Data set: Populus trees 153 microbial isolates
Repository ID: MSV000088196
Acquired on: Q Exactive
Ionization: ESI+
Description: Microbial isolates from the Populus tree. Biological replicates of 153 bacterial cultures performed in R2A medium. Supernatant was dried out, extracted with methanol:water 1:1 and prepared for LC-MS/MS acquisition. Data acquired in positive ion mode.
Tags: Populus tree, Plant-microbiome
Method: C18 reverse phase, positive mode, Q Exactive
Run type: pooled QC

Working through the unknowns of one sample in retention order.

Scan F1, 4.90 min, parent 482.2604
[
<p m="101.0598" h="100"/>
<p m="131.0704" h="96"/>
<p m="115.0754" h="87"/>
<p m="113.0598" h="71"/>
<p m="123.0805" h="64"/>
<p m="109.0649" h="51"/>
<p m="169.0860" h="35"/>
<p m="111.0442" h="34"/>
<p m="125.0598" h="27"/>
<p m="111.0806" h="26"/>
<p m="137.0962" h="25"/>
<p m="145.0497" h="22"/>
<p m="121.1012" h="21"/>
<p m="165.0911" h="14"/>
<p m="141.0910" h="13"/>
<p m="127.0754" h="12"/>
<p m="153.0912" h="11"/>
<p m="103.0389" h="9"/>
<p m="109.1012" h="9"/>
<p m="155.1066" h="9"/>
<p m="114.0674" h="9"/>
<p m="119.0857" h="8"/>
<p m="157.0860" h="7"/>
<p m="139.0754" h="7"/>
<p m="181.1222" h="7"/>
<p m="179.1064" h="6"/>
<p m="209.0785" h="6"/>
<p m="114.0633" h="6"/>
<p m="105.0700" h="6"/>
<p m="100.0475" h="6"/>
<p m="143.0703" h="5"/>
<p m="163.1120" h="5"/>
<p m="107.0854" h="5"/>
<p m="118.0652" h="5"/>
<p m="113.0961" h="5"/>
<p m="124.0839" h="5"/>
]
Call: Candidate ion formulas, none certain: C21H40NO11+ (100% of fragment height). If right, neutral C21H36O11, [M+NH4]+. If C21H40NO11+: peaks explained: 181.1222 C11H17O2+, 163.1120 C11H15O+, 145.0497 C6H9O4+, 143.0703 C7H11O3+, 119.0857 C9H11+, 115.0754 C6H11O2+, 113.0961 C7H13O+, 113.0598 C6H9O2+, 111.0806 C7H11O+, 111.0442 C6H7O2+, 109.1012 C8H13+, 109.0649 C7H9O+, 107.0854 C8H11+, 105.0700 C8H9+, 103.0389 C4H7O3+, 101.0598 C5H9O2+. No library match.

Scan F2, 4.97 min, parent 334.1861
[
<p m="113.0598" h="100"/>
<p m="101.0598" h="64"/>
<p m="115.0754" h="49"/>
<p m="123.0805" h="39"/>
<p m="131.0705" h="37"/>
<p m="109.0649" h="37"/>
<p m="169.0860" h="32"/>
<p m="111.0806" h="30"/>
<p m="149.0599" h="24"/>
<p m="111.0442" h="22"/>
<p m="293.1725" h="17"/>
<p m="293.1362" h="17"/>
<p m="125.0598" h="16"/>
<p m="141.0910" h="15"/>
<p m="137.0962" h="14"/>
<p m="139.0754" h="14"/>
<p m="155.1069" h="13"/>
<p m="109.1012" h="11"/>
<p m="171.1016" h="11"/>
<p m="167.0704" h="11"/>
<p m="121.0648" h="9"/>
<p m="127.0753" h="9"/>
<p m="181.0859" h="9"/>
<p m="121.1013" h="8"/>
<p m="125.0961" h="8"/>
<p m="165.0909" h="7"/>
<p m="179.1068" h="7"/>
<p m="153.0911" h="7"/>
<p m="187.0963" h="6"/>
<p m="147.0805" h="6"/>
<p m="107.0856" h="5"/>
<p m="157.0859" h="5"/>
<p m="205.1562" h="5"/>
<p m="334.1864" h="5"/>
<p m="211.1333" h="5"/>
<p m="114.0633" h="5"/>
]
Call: Likely formula C15H24O7 ([M+NH4]+, ion C15H28NO7+). Estimated probability 0.88.
Peak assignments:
101.0598 = C5H9O2+
107.0856 = C8H11+
109.0649 = C7H9O+
109.1012 = C8H13+
111.0442 = C6H7O2+
111.0806 = C7H11O+
113.0598 = C6H9O2+
115.0754 = C6H11O2+
121.0648 = C8H9O+
147.0805 = C10H11O+
149.0599 = C9H9O2+
167.0704 = C9H11O3+
171.1016 = C9H15O3+
181.0859 = C10H13O3+
187.0963 = C9H15O4+
211.1333 = C12H19O3+
334.1864 = C15H28NO7+ (precursor)

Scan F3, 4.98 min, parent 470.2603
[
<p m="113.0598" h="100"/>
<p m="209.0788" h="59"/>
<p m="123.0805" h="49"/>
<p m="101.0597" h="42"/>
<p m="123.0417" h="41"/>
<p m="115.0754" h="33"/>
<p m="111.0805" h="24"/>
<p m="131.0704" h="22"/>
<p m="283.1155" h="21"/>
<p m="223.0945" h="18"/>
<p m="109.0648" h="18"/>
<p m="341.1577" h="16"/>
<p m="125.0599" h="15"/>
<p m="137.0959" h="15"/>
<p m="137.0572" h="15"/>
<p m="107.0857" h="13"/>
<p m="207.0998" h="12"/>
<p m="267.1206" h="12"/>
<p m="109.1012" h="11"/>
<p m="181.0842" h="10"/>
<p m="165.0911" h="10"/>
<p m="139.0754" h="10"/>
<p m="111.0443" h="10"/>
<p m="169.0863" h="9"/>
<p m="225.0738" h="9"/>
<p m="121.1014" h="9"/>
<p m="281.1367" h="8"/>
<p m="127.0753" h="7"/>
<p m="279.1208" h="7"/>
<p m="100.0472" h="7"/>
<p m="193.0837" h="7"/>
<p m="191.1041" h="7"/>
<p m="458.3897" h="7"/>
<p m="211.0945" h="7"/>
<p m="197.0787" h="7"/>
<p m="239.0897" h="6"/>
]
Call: By mass alone: 115.0754 C6H11O2+, 113.0598 C6H9O2+, 111.0805 C7H11O+, 111.0443 C6H7O2+, 109.1012 C8H13+, 109.0648 C7H9O+, 107.0857 C8H11+, 101.0597 C5H9O2+. No formula scored well. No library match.

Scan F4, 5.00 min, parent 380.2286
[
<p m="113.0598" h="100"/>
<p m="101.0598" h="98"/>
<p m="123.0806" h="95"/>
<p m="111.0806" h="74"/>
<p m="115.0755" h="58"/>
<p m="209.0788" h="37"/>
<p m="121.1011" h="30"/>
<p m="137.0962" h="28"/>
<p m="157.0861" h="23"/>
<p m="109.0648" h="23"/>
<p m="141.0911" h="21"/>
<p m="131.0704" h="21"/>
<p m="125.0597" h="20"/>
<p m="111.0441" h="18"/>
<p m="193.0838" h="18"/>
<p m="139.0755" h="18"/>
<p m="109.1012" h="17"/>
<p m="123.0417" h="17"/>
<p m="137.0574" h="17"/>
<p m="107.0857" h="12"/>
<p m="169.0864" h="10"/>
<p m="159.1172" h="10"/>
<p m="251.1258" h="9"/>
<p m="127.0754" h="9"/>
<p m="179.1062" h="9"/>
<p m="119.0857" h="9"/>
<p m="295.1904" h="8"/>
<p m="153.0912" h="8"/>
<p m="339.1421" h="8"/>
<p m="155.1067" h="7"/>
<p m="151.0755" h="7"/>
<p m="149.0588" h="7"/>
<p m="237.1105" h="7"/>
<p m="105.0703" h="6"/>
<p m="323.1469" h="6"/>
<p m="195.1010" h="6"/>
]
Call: Likely formula C17H30O8 ([M+NH4]+, ion C17H34NO8+). Estimated probability 0.85.
Peak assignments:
101.0598 = C5H9O2+
105.0703 = C8H9+
107.0857 = C8H11+
109.0648 = C7H9O+
109.1012 = C8H13+
111.0441 = C6H7O2+
111.0806 = C7H11O+
113.0598 = C6H9O2+
115.0755 = C6H11O2+
119.0857 = C9H11+
151.0755 = C9H11O2+
159.1172 = C12H15+
195.1010 = C11H15O3+

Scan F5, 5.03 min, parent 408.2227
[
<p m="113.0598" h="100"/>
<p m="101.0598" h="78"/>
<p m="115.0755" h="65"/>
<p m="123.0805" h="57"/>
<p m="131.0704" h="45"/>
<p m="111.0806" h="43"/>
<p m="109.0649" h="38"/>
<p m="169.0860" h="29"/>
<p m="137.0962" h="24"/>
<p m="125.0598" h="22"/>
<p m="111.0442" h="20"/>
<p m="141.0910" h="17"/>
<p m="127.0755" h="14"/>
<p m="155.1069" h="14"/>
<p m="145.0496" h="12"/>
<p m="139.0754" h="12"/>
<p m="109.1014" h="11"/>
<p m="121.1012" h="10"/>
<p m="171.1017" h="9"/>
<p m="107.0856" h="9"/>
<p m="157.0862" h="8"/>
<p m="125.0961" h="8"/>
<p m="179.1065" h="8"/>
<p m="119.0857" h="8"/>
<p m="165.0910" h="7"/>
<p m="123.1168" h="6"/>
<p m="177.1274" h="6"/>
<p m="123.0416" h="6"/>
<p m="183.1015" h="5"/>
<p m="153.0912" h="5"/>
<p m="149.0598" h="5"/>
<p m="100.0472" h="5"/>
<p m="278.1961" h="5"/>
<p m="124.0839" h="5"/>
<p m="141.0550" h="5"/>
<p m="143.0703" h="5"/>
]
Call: Likely formula C18H30O9 ([M+NH4]+, ion C18H34NO9+). Estimated probability 0.76.
Peak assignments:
101.0598 = C5H9O2+
107.0856 = C8H11+
109.0649 = C7H9O+
109.1014 = C8H13+
111.0442 = C6H7O2+
111.0806 = C7H11O+
113.0598 = C6H9O2+
115.0755 = C6H11O2+
119.0857 = C9H11+
141.0550 = C7H9O3+
143.0703 = C7H11O3+
145.0496 = C6H9O4+
149.0598 = C9H9O2+
171.1017 = C9H15O3+
177.1274 = C12H17O+
183.1015 = C10H15O3+
278.1961 = C13H28NO5+

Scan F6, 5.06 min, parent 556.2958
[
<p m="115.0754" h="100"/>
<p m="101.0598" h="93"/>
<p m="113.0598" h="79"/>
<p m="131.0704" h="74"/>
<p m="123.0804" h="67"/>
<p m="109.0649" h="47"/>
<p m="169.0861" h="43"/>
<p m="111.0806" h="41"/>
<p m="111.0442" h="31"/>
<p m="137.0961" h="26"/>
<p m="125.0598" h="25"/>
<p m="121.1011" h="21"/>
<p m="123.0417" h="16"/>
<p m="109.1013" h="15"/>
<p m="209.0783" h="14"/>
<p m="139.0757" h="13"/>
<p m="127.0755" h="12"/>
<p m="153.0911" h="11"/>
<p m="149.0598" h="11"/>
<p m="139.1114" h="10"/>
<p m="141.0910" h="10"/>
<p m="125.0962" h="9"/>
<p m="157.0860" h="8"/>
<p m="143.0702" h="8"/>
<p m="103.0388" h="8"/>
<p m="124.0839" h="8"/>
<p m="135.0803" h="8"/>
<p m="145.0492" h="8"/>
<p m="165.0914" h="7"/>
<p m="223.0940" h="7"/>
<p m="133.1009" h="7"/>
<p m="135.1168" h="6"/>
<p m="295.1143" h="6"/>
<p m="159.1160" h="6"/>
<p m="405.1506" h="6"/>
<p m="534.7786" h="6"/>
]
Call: Candidate ion formulas, none certain: C24H46NO13+ (93% of fragment height). If right, neutral C24H42O13, [M+NH4]+. If C24H46NO13+: fragment formulas: 149.0598 C9H9O2+, 145.0492 C6H9O4+, 143.0702 C7H11O3+, 139.1114 C9H15O+, 135.1168 C10H15+, 135.0803 C9H11O+, 133.1009 C10H13+, 115.0754 C6H11O2+, 113.0598 C6H9O2+, 111.0806 C7H11O+, 111.0442 C6H7O2+, 109.1013 C8H13+, 109.0649 C7H9O+, 103.0388 C4H7O3+, 101.0598 C5H9O2+. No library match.

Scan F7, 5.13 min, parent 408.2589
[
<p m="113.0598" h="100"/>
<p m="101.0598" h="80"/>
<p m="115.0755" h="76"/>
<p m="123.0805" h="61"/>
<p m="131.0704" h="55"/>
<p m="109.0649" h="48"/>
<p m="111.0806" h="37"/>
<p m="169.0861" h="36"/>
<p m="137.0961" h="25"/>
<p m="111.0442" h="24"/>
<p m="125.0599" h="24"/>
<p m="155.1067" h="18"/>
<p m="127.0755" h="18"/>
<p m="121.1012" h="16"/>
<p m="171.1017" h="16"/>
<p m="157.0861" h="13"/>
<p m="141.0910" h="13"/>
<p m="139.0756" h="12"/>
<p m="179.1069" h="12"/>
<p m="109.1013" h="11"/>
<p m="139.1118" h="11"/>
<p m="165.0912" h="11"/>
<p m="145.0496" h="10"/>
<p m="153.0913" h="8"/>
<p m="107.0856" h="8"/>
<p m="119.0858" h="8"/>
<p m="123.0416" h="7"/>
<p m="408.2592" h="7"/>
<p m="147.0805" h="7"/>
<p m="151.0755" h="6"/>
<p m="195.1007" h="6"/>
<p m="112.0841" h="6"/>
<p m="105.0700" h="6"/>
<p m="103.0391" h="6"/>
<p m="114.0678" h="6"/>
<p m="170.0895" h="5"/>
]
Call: Likely formula C19H34O8 ([M+NH4]+, ion C19H38NO8+). Estimated probability 0.77.
Peak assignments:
101.0598 = C5H9O2+
103.0391 = C4H7O3+
105.0700 = C8H9+
107.0856 = C8H11+
109.0649 = C7H9O+
109.1013 = C8H13+
111.0442 = C6H7O2+
111.0806 = C7H11O+
113.0598 = C6H9O2+
115.0755 = C6H11O2+
119.0858 = C9H11+
139.1118 = C9H15O+
145.0496 = C6H9O4+
147.0805 = C10H11O+
151.0755 = C9H11O2+
171.1017 = C9H15O3+
408.2592 = C19H38NO8+ (precursor)

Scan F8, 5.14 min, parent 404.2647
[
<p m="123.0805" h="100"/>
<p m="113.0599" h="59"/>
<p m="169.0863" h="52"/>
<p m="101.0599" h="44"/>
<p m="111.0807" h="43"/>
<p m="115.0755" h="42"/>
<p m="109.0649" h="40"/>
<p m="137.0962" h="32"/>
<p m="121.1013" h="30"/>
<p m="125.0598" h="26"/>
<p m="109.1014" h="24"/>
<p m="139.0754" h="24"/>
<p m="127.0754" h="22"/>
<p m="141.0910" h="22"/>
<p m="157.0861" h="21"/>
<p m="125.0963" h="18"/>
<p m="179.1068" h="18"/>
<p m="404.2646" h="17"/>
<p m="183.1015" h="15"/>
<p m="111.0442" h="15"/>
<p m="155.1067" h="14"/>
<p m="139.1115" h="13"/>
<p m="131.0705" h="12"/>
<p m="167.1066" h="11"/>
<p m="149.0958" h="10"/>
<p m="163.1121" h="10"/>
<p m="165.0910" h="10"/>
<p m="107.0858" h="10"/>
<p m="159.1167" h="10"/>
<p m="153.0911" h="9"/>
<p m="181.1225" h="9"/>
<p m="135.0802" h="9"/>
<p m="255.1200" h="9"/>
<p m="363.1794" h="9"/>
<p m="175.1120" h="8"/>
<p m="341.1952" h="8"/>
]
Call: Likely formula C20H34O7 ([M+NH4]+, ion C20H38NO7+). Estimated probability 0.85.
Peak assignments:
101.0599 = C5H9O2+
107.0858 = C8H11+
109.0649 = C7H9O+
109.1014 = C8H13+
111.0442 = C6H7O2+
111.0807 = C7H11O+
113.0599 = C6H9O2+
115.0755 = C6H11O2+
135.0802 = C9H11O+
139.1115 = C9H15O+
149.0958 = C10H13O+
159.1167 = C12H15+
163.1121 = C11H15O+
167.1066 = C10H15O2+
175.1120 = C12H15O+
181.1225 = C11H17O2+
183.1015 = C10H15O3+
341.1952 = C18H29O6+ (C2H9NO lost)
404.2646 = C20H38NO7+ (precursor)
